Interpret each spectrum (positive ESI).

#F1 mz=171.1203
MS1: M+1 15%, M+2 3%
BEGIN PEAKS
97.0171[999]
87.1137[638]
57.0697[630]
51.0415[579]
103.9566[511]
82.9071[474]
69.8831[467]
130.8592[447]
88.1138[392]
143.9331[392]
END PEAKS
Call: Unassigned. Retention 461 s. CE 15.

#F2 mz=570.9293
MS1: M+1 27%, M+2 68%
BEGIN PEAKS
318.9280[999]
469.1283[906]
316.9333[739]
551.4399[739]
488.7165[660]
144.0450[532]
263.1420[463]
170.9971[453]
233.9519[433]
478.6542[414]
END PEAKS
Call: Likely inorganic or metal-containing ion. This scan alone may not settle the call. Retention 462 s. CE 15.

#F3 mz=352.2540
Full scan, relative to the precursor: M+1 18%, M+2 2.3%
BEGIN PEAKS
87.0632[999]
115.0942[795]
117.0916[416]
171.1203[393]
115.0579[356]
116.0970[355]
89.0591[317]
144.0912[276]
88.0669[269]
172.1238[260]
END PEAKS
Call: Unknown. Retention 465 s. CE 15.

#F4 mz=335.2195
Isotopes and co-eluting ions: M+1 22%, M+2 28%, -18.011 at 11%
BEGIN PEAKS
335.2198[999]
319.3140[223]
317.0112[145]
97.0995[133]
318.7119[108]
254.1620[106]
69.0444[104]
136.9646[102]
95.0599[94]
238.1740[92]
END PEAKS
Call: Tentative composition C20H31O4+. This scan alone may not settle the call. Retention 467 s. CE 15.

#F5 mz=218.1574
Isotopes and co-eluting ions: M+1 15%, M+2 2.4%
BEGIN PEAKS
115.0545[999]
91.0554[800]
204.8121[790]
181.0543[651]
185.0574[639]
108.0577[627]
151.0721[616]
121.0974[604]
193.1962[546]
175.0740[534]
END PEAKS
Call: No confident match or formula. Retention 470 s. CE 15.

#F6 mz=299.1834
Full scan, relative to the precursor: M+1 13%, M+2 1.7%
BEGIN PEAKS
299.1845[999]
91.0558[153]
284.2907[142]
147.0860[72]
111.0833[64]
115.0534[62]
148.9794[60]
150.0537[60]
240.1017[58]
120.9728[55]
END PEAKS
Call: Unassigned. Retention 470 s. CE 15.

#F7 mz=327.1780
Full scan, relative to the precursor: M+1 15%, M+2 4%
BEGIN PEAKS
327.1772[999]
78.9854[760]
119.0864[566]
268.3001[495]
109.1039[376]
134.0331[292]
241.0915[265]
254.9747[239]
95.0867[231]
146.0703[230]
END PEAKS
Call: Not annotated. Retention 480 s. CE 15.

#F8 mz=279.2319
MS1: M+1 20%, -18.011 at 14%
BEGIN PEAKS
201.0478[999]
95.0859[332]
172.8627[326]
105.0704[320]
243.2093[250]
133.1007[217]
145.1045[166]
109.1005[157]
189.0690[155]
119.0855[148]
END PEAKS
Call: Tentative composition C18H31O2+. Retention 483 s. CE 15.

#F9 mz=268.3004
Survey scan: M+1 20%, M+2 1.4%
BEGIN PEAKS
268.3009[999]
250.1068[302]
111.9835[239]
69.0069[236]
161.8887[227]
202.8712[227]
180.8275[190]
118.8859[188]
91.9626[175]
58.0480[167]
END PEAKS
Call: Tentative composition C18H38N+. Another ion of the same compound would help confirm this. Much of the strong signal is not assigned to this ion. Retention 485 s. CE 15.

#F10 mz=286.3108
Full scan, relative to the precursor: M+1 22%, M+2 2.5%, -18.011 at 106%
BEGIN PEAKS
268.3001[999] C18H38N+ (H2O lost)
269.3030[234]
129.0716[36]
159.1177[34]
144.0824[33]
215.0876[28]
214.8349[28]
270.1310[28]
55.0555[27]
238.9334[27]
END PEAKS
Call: A weak lead: SPB 18:0;O, C18H39NO, [M+H]+. Retention 486 s. CE 15.

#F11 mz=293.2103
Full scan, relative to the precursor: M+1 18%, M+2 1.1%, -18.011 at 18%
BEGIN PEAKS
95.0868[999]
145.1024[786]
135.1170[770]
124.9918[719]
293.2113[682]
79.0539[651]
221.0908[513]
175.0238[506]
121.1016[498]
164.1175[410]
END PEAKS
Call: Ion formula C18H29O3+; adduct and structure open. Retention 488 s. CE 15.

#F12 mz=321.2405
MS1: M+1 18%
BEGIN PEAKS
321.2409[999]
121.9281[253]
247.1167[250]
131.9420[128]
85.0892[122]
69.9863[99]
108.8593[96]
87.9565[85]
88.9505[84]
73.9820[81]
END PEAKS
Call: Not annotated. Retention 490 s. CE 15.

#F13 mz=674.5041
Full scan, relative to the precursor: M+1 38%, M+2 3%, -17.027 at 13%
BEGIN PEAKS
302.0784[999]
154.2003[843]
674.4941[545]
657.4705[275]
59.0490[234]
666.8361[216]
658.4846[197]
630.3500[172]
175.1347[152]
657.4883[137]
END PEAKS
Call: No annotation. Retention 496 s. CE 15.

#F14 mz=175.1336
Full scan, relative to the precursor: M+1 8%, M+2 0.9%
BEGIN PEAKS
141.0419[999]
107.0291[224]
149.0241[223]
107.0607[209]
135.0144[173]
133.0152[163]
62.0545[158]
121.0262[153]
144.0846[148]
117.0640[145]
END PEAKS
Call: Unassigned. Retention 504 s. CE 15.

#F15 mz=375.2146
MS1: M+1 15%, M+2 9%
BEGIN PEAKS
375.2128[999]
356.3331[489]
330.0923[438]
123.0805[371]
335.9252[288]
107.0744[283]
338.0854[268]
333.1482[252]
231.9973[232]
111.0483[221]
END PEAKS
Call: Ion formula C17H36KO6+; adduct and structure open. Another ion of the same compound would help confirm this. Much of the strong signal is not assigned to this ion. Retention 505 s. CE 15.

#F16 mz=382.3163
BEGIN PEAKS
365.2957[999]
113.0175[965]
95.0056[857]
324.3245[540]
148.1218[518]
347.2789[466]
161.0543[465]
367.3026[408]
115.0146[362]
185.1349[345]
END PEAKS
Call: No confident match or formula. Retention 509 s. CE 15.

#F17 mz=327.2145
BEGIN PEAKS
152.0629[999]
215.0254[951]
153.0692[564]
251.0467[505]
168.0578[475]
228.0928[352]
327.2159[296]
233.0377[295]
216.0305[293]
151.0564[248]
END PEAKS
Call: Tentative composition C18H31O5+. This spectrum alone may not be enough to confirm it. The spectrum may be mixed. Retention 513 s. CE 15.

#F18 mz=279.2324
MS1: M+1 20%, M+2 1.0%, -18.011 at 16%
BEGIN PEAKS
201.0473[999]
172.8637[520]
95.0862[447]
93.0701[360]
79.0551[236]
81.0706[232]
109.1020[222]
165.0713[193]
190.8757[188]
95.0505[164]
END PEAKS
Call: Unassigned. Retention 514 s. CE 15.

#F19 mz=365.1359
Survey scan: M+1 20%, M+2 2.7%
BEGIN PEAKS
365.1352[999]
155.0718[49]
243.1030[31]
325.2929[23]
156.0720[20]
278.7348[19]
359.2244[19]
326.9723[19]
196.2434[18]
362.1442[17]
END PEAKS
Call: Unknown. Retention 529 s. CE 15.

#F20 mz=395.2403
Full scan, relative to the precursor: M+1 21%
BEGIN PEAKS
395.2400[999] C20H36NaO6+ precursor
349.2345[870] C19H34NaO4+ (CH2O2 lost)
350.2393[274]
303.2283[263] C18H32NaO2+ (C2H4O4 lost)
304.2361[36]
351.2449[35]
213.0551[29]
112.9915[21]
305.2339[21]
156.9809[20]
END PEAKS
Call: Tentative composition C20H36NaO6+. Retention 529 s. CE 15.

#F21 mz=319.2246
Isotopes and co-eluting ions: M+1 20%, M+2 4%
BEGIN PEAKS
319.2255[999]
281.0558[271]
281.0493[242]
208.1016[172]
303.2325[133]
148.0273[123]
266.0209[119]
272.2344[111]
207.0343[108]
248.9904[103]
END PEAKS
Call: Unassigned. Retention 531 s. CE 15.

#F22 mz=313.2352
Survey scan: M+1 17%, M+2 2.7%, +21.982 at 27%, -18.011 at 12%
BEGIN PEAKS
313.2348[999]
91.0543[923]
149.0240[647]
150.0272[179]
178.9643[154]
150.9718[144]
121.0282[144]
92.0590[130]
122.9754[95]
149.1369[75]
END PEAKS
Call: No confident match or formula. Retention 531 s. CE 15.

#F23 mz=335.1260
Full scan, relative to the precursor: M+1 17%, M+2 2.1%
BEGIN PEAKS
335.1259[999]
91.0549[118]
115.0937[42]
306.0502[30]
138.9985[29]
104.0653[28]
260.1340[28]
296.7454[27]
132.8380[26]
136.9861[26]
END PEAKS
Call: No confident match or formula. Retention 533 s. CE 15.

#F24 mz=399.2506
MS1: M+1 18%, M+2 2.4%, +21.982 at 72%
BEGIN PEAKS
98.9852[999] H4O4P+
199.0741[984] C6H16O5P+
121.0657[804] C8H9O+
213.0537[637]
299.1609[581] C12H28O6P+
157.0644[242] C11H9O+
125.0000[230] C2H6O4P+
399.2525[219] C18H40O7P+ precursor
283.2638[213]
143.0137[206]
END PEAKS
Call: [M+H]+ of C18H39O7P; best candidate, uncertain: Tri(butoxyethyl)phosphate, CCCCOCCOP(=O)(OCCOCCCC)OCCOCCCC. Likely class: Organic phosphoric acids and derivatives. Retention 533 s. CE 15.
Candidates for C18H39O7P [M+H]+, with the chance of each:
  Tri(butoxyethyl)phosphate, CCCCOCCOP(=O)(OCCOCCCC)OCCOCCCC 0.61
  tris[1-(2-methylpropoxy)ethyl] phosphate, CC(C)COC(C)OP(=O)(OC(C)OCC(C)C)OC(C)OCC(C)C 0.07
  none of these 0.32

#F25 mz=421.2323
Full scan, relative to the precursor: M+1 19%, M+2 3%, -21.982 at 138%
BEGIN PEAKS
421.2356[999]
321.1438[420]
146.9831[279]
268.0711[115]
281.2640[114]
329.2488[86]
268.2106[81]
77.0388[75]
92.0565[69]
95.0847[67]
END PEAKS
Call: [M+Na]+ of C18H39O7P; best candidate, uncertain: Tri(butoxyethyl)phosphate, CCCCOCCOP(=O)(OCCOCCCC)OCCOCCCC. Retention 534 s. CE 15.

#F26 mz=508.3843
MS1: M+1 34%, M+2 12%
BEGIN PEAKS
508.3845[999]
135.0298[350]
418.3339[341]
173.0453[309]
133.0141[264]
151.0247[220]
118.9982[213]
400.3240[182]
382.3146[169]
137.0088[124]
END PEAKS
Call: Not annotated. Retention 535 s. CE 15.

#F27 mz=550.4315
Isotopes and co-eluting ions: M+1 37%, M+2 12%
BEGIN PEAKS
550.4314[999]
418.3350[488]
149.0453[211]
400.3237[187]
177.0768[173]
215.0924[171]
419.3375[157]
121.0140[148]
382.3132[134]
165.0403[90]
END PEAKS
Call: Candidate ion formulas, none certain: C30H64NO3S2+ (score 0.12, explains 94%). Retention 541 s. CE 15.

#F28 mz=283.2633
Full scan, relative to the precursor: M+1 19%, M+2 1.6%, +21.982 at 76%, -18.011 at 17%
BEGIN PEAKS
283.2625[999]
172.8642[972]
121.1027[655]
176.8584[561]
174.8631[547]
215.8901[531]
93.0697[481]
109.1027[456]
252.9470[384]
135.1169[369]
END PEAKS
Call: Not annotated. Retention 542 s. CE 15.

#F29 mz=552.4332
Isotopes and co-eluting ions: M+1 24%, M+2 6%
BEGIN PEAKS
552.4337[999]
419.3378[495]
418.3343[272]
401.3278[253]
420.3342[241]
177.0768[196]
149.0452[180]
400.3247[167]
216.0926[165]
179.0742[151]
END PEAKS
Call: Unknown. Retention 545 s. CE 15.

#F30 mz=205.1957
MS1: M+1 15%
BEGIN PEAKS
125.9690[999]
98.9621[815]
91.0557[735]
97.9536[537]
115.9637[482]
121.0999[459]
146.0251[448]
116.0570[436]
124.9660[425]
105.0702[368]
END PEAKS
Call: Unknown. Retention 548 s. CE 15.

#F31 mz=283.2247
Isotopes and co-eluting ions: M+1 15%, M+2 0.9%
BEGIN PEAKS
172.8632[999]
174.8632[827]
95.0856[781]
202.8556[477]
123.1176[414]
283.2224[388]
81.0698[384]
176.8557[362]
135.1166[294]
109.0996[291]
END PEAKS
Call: No confident match or formula. Retention 550 s. CE 15.

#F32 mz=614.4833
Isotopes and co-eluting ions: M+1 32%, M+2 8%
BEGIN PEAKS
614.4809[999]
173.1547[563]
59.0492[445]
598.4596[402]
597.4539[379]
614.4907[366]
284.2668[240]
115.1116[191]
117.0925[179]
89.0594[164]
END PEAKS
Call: Unassigned. Retention 560 s. CE 15.

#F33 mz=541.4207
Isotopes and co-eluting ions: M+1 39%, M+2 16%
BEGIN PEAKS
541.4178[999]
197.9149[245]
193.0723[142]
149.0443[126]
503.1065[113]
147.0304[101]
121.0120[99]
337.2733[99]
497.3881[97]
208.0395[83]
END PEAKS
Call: Unknown. Retention 561 s. CE 15.

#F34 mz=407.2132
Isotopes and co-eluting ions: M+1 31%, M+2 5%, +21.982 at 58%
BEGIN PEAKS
295.0883[999] C18H16O2P+
351.1509[745] C22H24O2P+ (C4H8 lost)
201.0464[543]
295.0945[338]
154.0778[273]
155.0845[258]
296.0924[176]
352.1571[158]
154.0824[74]
165.0716[71]
END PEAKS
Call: C26H32O2P+; most likely C26H31O2P as [M+H]+. No structure assigned. Likely class: Benzene and substituted derivatives. Retention 581 s. CE 15.

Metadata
Mass spectrometer: Waters SYNAPT G2-S
